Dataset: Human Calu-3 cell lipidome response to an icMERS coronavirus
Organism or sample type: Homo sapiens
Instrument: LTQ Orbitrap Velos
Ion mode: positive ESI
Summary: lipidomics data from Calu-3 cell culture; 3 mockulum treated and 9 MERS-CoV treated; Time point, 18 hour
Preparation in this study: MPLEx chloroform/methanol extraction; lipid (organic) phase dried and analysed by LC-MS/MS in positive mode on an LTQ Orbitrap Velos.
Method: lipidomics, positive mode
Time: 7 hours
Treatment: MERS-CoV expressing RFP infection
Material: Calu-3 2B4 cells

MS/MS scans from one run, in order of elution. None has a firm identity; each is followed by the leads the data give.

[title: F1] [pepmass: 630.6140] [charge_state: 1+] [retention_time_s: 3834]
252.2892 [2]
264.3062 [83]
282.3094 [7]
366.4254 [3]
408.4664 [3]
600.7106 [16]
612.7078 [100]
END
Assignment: Reads as inorganic or metal-containing ion.

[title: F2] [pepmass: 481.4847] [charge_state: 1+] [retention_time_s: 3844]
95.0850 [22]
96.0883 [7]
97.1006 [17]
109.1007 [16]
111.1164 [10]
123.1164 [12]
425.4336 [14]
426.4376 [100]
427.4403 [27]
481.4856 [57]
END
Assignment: Fragments with one fitting formula: 123.1164 C9H15+, 111.1164 C8H15+, 109.1007 C8H13+, 97.1006 C7H13+, 95.0850 C7H11+. No confident formula. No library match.

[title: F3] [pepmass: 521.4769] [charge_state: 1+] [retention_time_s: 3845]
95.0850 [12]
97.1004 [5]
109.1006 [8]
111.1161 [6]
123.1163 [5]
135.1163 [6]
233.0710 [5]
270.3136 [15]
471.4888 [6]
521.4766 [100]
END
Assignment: Fragments with one fitting formula: 135.1163 C10H15+, 123.1163 C9H15+, 111.1161 C8H15+, 109.1006 C8H13+, 97.1004 C7H13+, 95.0850 C7H11+. No confident formula. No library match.

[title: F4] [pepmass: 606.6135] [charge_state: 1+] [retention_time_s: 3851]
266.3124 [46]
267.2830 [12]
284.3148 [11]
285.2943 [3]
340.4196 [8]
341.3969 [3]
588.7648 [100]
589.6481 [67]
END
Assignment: Composition C40H80NO2+; not identified further. This scan alone may not settle the call. Much of the strong signal is not assigned to this ion.

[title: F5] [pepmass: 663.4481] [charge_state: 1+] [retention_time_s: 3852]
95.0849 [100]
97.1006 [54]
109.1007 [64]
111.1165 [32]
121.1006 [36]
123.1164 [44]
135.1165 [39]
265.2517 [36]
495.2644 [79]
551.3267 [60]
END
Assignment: Likely formula C42H63O4P ([M+H]+, ion C42H64O4P+). This scan alone may not settle the call.
Fragment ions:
95.0849 C7H11+
97.1006 C7H13+
109.1007 C8H13+
111.1165 C8H15+
121.1006 C9H13+
123.1164 C9H15+
135.1165 C10H15+
265.2517 C18H33O+
495.2644 C30H40O4P+
551.3267 C34H48O4P+

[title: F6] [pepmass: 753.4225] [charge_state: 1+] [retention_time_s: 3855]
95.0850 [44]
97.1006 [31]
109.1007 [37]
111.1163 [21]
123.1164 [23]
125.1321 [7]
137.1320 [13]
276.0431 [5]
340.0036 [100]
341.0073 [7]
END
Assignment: Fragments with one fitting formula: 137.1320 C10H17+, 125.1321 C9H17+, 123.1164 C9H15+, 111.1163 C8H15+, 109.1007 C8H13+, 97.1006 C7H13+, 95.0850 C7H11+. No confident formula. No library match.

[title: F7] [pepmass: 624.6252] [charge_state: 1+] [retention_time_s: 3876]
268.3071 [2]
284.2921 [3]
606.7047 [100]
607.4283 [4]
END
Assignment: Composition C40H82NO3+; not identified further. This scan alone may not settle the call. Much of the strong signal is not assigned to this ion.

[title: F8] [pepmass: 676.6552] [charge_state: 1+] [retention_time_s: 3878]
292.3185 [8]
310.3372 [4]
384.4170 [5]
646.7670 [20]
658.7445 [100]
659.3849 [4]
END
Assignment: Composition C44H86NO3+; not identified further. This scan alone may not settle the call. Much of the strong signal is not assigned to this ion.

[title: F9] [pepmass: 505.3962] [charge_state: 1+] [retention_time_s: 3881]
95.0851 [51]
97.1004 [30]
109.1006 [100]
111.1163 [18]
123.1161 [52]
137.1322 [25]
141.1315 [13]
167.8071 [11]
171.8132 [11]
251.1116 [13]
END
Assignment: Tentative composition C30H53N2O4+. This scan alone may not settle the call.
Fragment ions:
95.0851 C7H11+
97.1004 C7H13+
109.1006 C8H13+
111.1163 C8H15+
123.1161 C9H15+
137.1322 C10H17+

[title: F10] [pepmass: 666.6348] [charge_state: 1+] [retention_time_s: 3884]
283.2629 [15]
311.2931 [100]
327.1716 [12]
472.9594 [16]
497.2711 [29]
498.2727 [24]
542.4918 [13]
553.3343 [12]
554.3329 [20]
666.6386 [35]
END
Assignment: Tentative composition C42H84NO4+.

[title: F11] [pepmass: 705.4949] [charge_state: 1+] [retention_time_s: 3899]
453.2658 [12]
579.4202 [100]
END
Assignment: Tentative composition C45H70O4P+. This scan alone may not settle the call. Much of the strong signal is not assigned to this ion.

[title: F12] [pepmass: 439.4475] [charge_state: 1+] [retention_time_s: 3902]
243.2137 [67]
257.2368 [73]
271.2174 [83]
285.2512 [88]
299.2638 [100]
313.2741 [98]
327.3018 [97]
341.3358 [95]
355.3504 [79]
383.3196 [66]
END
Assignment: Composition C29H59O2+; not identified further. This scan alone may not settle the call. Much of the strong signal is not assigned to this ion.

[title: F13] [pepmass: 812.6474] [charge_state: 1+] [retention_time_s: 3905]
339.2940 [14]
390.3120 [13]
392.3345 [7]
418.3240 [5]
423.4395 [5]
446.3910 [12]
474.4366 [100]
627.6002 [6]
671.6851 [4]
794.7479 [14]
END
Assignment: Composition C47H91NO7P+; not identified further. This scan alone may not settle the call.

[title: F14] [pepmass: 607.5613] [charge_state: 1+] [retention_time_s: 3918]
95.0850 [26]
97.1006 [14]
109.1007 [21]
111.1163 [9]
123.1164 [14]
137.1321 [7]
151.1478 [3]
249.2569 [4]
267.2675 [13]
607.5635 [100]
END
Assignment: Composition C39H75O4+; not identified further. Likely class: Glycerolipids.
Fragment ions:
95.0850 C7H11+
97.1006 C7H13+
109.1007 C8H13+
111.1163 C8H15+
123.1164 C9H15+
137.1321 C10H17+
151.1478 C11H19+
249.2569 C18H33+
267.2675 C18H35O+
607.5635 precursor

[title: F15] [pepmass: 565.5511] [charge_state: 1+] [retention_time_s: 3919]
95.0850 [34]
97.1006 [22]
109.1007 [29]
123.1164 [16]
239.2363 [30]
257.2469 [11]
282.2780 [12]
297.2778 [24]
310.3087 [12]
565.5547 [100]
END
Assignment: Tentative formulas, best first: C37H73O3+ 0.79. The first would be C37H72O3 as [M+H]+. If C37H73O3+: fragments: 297.2778 C19H37O2+, 257.2469 C16H33O2+, 239.2363 C16H31O+, 123.1164 C9H15+, 109.1007 C8H13+, 97.1006 C7H13+, 95.0850 C7H11+. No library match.

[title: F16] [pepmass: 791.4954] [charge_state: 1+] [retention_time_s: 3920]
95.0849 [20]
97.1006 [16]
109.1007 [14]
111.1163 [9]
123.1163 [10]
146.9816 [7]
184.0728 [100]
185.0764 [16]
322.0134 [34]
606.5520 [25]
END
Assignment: Fragments with one fitting formula: 123.1163 C9H15+, 111.1163 C8H15+, 109.1007 C8H13+, 97.1006 C7H13+, 95.0849 C7H11+. No confident formula. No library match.

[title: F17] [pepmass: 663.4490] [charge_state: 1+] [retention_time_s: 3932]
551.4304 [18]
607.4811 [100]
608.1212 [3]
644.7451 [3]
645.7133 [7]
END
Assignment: Composition C42H64O4P+; not identified further. This scan alone may not settle the call. Much of the strong signal is not assigned to this ion.

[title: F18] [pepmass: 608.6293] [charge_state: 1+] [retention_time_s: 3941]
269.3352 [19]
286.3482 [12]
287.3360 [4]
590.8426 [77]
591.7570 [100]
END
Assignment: Composition C40H82NO2+; not identified further. This scan alone may not settle the call. Much of the strong signal is not assigned to this ion.

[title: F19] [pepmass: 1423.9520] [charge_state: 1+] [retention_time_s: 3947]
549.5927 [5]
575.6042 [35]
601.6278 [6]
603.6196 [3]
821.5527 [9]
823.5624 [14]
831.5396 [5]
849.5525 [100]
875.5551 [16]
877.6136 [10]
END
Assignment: Tentative composition C77H142NaO17P2+. This scan alone may not settle the call. Much of the strong signal is not assigned to this ion.

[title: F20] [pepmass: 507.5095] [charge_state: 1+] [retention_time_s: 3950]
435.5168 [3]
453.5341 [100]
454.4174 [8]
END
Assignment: Tentative composition C34H67O2+. This scan alone may not settle the call. Much of the strong signal is not assigned to this ion.

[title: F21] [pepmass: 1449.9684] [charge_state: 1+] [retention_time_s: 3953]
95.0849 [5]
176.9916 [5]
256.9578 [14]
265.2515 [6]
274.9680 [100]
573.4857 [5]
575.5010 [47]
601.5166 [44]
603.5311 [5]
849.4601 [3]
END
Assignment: Tentative composition C79H144NaO17P2+.
Fragment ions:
95.0849 C7H11+
176.9916 C3H7NaO5P+
256.9578 C3H8NaO8P2+
265.2515 C18H33O+
274.9680 C3H10NaO9P2+

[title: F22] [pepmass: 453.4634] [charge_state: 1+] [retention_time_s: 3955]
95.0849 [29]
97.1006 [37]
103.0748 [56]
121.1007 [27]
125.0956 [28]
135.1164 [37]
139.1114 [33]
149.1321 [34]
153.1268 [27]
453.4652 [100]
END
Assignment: Tentatively methyl nonacosanoate, CCCCCCCCCCCCCCCCCCCCCCCCCCCCC(=O)OC or a related isomer (C30H60O2, [M+H]+). Likely class: Fatty Acyls.
Fragment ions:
95.0849 C7H11+
97.1006 C7H13+
103.0748 C5H11O2+
121.1007 C9H13+
125.0956 C8H13O+
135.1164 C10H15+
139.1114 C9H15O+
149.1321 C11H17+
153.1268 C10H17O+
453.4652 precursor
Possible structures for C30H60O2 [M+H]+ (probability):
0.37 methyl nonacosanoate, CCCCCCCCCCCCCCCCCCCCCCCCCCCCC(=O)OC
0.06 ethyl octacosanoate, CCCCCCCCCCCCCCCCCCCCCCCCCCCC(=O)OCC
0.04 Octyl docosanoate, CCCCCCCCCCCCCCCCCCCCCC(=O)OCCCCCCCC
0.53 none of these

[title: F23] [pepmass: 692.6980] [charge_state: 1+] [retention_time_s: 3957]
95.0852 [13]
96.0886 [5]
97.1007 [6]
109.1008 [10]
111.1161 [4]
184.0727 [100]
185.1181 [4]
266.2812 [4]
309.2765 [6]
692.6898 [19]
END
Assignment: Fragments with one fitting formula: 109.1008 C8H13+, 97.1007 C7H13+, 95.0852 C7H11+. No confident formula. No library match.

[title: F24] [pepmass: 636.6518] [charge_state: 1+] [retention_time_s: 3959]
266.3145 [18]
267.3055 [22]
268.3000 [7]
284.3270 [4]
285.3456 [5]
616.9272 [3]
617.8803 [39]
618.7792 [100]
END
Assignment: Reads as inorganic or metal-containing ion. This scan alone may not settle the call.

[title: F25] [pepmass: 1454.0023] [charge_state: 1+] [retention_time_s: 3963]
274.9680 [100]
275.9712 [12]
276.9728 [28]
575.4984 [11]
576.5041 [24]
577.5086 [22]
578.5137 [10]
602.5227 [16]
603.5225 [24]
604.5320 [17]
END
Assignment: Tentative composition C81H147O17P2+. Another ion of the same compound would help confirm this.

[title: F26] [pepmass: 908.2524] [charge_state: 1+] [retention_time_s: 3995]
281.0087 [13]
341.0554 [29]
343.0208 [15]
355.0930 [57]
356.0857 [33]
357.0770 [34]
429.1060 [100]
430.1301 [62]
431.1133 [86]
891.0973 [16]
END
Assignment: Reads as siloxane background ion. This scan alone may not settle the call.

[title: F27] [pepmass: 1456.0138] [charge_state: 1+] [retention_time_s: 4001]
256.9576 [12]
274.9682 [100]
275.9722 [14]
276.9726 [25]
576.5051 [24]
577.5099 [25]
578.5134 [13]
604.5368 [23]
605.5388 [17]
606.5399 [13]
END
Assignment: Tentative composition C81H149O17P2+. Another ion of the same compound would help confirm this.

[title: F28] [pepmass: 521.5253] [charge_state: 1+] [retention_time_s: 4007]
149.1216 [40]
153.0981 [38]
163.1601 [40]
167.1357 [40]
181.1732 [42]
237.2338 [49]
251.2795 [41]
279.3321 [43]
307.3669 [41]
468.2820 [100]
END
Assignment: Reads as inorganic or metal-containing ion. This scan alone may not settle the call.

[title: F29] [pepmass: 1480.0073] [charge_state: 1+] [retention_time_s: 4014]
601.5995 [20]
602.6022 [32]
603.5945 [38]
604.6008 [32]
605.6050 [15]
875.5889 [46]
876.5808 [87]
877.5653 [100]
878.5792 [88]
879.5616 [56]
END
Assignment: Tentative composition C81H148NaO17P2+. The selected precursor is its M+2 isotope peak.

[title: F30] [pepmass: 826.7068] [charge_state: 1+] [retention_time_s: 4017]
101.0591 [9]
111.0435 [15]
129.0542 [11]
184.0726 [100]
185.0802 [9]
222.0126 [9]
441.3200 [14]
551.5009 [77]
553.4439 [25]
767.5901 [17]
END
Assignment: Fragments with one fitting formula: 129.0542 C6H9O3+, 111.0435 C6H7O2+, 101.0591 C5H9O2+. No confident formula. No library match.

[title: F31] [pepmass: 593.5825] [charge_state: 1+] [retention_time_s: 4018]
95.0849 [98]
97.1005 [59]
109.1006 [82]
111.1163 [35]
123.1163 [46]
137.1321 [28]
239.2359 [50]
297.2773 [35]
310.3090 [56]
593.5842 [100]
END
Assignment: Tentative composition C39H77O3+. This scan alone may not settle the call.
Fragment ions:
95.0849 C7H11+
97.1005 C7H13+
109.1006 C8H13+
111.1163 C8H15+
123.1163 C9H15+
137.1321 C10H17+
239.2359 C16H31O+
297.2773 C19H37O2+
593.5842 precursor

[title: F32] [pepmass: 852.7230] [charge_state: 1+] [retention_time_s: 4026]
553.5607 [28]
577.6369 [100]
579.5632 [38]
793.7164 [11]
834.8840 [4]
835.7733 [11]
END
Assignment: Composition C51H98NO8+; not identified further. This scan alone may not settle the call.

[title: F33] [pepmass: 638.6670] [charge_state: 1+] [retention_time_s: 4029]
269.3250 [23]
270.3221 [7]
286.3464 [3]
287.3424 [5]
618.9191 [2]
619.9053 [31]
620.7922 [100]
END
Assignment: Composition C42H86NO2+; not identified further. The selected precursor is its M+2 isotope peak.

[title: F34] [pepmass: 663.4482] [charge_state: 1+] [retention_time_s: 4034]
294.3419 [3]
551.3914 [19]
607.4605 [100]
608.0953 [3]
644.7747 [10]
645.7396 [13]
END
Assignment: Likely Tris(2,4-di-tert-butylphenyl)phosphate, CC(C)(C)c1ccc(OP(=O)(Oc2ccc(C(C)(C)C)cc2C(C)(C)C)Oc2ccc(C(C)(C)C)cc2C(C)(C)C)c(C(C)(C)C)c1 (C42H63O4P, [M+H]+). This scan alone may not settle the call.
Possible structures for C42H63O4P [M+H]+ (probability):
0.74 Tris(2,4-di-tert-butylphenyl)phosphate, CC(C)(C)c1ccc(OP(=O)(Oc2ccc(C(C)(C)C)cc2C(C)(C)C)Oc2ccc(C(C)(C)C)cc2C(C)(C)C)c(C(C)(C)C)c1
0.04 tris(3,5-ditert-butylphenyl) phosphate, CC(C)(C)c1cc(OP(=O)(Oc2cc(C(C)(C)C)cc(C(C)(C)C)c2)Oc2cc(C(C)(C)C)cc(C(C)(C)C)c2)cc(C(C)(C)C)c1
0.22 none of these
